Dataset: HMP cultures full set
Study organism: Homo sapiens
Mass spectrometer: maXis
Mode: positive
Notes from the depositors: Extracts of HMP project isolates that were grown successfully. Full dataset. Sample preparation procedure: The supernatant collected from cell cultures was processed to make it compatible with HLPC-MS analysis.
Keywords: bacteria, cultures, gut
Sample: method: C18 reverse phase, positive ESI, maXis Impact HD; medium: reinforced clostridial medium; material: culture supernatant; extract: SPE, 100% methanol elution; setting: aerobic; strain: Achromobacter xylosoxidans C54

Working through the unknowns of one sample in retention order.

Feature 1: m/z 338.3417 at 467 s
338.3428|999 = precursor
322.3080|76 = C21H40NO+ loss of CH4
321.3159|417 = C22H41O+ loss of NH3
304.3120|94
303.3068|120
240.2308|79 = C15H30NO+ loss of C7H14
219.2148|107
212.2018|110 = C13H26NO+ loss of C9H18
209.1921|59
191.1816|61
181.1582|74 = C12H21O+ loss of C10H23N
163.1503|62
149.1289|59
135.1170|134 = C10H15+
121.1023|110
111.1155|154 = C8H15+
111.0786|79
109.1029|195
100.0758|85 = C5H10NO+
97.1018|191 = C7H13+
95.0867|79
83.0858|129 = C6H11+
ID: Tentatively the lipid FA 22:1 amide (C22H43NO, [M+H]+). Estimated probability 0.61.

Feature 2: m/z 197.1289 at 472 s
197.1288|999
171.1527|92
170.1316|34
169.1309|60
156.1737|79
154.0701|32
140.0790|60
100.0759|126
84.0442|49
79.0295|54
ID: Ion formula probably C10H17N2O2+.

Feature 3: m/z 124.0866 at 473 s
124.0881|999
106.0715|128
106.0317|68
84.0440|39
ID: Ion C6H10N3+, likely [M+H]+ of C6H9N3; structure open.

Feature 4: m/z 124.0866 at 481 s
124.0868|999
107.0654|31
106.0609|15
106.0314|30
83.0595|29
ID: Ion formula probably C6H10N3+.

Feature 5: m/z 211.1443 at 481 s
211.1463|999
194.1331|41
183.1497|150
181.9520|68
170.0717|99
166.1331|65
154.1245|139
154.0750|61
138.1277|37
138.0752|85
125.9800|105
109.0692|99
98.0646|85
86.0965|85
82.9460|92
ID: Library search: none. No confident formula. Losses from the precursor: CO to 183.1497. Fragments with one fitting formula: 138.1277 C9H16N+, 86.0965 C5H12N+.

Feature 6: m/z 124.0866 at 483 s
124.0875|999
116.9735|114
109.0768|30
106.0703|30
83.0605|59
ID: Ion formula probably C6H10N3+.

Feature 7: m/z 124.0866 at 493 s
124.0864|999 = precursor
106.0746|19
83.0605|29 = C4H7N2+ loss of C2H3N
ID: Composition C6H10N3+; not identified further. This scan alone may not settle the call. Estimated probability 0.98.

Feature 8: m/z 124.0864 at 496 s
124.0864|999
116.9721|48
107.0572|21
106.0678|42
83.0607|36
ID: Composition C6H10N3+; not identified further.

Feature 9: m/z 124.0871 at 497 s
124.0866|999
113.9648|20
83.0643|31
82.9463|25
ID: Ion formula probably C6H10N3+.

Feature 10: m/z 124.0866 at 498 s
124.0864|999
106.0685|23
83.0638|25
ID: Ion formula probably C6H10N3+. This scan alone may not settle the call.

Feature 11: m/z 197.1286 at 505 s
197.1293|999 = precursor
154.0743|211 = C7H10N2O2+•
138.1247|46
127.9979|101
117.9329|93
99.0799|80 = C6H11O+ loss of C4H6N2O
95.0859|122 = C7H11+ loss of C3H6N2O2
ID: Ion C10H17N2O2+, likely [M+H]+ of C10H16N2O2; structure open. Estimated probability 0.86.
Candidates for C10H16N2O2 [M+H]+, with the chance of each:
- 5-butyl-3,6-dimethyl-1H-pyrimidine-2,4-dione, CCCCc1c(C)[nH]c(=O)n(C)c1=O, p=0.14
- none of these, p=0.86

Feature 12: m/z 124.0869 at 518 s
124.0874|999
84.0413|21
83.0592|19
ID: Composition C6H10N3+; not identified further. This scan alone may not settle the call.

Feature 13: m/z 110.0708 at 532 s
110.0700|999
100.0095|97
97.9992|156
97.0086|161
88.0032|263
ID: Ion C5H8N3+, likely [M+H]+ of C5H7N3; structure open.

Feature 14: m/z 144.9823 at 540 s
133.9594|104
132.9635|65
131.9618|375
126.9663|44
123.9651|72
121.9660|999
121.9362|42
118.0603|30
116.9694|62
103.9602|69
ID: Likely inorganic or metal-containing ion. Estimated probability 0.80.

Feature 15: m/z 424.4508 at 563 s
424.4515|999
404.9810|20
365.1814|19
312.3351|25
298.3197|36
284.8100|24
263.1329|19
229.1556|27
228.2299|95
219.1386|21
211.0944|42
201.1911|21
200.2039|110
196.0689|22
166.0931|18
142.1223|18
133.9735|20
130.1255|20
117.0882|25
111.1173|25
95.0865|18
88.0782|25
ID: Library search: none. No confident formula. Fragments with one fitting formula: 111.1173 C8H15+, 95.0865 C7H11+.
